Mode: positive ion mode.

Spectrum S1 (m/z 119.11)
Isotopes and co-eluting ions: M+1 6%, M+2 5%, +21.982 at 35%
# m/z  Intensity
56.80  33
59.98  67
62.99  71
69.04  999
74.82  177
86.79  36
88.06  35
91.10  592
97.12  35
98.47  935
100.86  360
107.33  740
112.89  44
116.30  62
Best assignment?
Ion formula probably C6H15O2+. The call may need more than this one scan. Observed at 5.2 min. Collision energy 35.

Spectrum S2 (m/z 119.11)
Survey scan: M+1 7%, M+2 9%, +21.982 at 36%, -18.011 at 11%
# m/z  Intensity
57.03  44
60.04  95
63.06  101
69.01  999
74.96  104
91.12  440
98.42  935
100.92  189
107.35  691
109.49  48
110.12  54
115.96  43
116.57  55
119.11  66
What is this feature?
Ion formula probably C6H15O2+. The call may need more than this one scan. Observed at 5.1 min. Collision energy 35.

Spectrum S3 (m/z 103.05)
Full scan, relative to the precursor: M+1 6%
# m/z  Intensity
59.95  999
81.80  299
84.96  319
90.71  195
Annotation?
Ion formula probably C3H7N2O2+. The call may need more than this one scan. Observed at 5.5 min. Collision energy 35.

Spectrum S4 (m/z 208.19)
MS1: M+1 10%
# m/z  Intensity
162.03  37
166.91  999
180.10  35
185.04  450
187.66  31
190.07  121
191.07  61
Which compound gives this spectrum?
Ion formula probably C10H26NO3+. The call may need more than this one scan. Observed at 5.4 min. Collision energy 35.

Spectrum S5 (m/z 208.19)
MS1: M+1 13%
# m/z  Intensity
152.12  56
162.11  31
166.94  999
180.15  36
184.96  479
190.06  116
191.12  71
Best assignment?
Ion formula probably C10H26NO3+. The call may need more than this one scan. Observed at 5.5 min. Collision energy 35.

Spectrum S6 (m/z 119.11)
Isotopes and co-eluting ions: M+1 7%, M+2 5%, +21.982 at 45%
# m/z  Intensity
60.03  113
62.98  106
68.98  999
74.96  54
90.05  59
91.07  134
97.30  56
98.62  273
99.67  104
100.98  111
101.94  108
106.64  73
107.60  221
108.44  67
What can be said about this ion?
Ion formula probably C6H15O2+. The call may need more than this one scan. Observed at 5.2 min. Collision energy 35.

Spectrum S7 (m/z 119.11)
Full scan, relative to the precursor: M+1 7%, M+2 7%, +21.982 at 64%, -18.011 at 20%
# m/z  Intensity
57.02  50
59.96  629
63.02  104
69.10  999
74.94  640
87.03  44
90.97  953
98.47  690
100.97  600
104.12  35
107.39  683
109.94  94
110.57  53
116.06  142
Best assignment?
Ion formula probably C6H15O2+. The call may need more than this one scan. Observed at 5.3 min. Collision energy 35.

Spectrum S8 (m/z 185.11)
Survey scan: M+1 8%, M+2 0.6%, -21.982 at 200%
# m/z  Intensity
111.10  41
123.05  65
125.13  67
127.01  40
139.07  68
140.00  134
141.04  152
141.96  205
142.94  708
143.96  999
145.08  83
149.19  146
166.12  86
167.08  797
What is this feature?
Ion formula probably C8H18NaO3+. The call may need more than this one scan. Observed at 5.3 min. Collision energy 35.

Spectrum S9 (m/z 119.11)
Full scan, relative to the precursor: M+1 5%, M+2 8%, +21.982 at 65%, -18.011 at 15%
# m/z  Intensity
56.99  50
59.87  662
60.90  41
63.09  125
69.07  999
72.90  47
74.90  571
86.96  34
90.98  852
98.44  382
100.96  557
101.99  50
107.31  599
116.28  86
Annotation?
Ion formula probably C6H15O2+. The call may need more than this one scan. Observed at 5.3 min. Collision energy 35.

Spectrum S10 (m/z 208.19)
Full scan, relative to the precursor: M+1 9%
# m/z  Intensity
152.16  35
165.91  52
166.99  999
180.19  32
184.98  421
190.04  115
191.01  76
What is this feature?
Ion formula probably C10H26NO3+. The call may need more than this one scan. Observed at 5.4 min. Collision energy 35.

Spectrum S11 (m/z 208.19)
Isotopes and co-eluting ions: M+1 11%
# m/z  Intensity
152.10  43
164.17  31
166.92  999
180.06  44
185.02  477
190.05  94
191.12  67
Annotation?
Ion formula probably C10H26NO3+. The call may need more than this one scan. Observed at 5.5 min. Collision energy 35.

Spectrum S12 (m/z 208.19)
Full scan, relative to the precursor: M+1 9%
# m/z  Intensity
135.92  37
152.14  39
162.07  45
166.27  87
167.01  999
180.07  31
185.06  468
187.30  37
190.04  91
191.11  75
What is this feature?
Ion formula probably C10H26NO3+. The call may need more than this one scan. Observed at 5.3 min. Collision energy 35.

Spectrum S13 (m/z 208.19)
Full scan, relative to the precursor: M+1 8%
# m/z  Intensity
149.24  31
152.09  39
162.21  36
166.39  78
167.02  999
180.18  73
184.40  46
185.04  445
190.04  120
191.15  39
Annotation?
Ion formula probably C10H26NO3+. The call may need more than this one scan. Observed at 5.4 min. Collision energy 35.

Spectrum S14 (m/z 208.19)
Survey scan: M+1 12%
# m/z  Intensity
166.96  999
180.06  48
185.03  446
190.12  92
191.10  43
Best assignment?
Ion formula probably C10H26NO3+. The call may need more than this one scan. Observed at 5.2 min. Collision energy 35.

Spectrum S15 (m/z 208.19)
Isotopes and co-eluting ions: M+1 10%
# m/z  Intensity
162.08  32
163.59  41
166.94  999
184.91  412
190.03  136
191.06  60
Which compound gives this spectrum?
Ion formula probably C10H26NO3+. The call may need more than this one scan. Observed at 5.5 min. Collision energy 35.

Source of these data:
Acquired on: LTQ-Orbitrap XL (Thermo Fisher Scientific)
Run details: blank or medium control
Dataset: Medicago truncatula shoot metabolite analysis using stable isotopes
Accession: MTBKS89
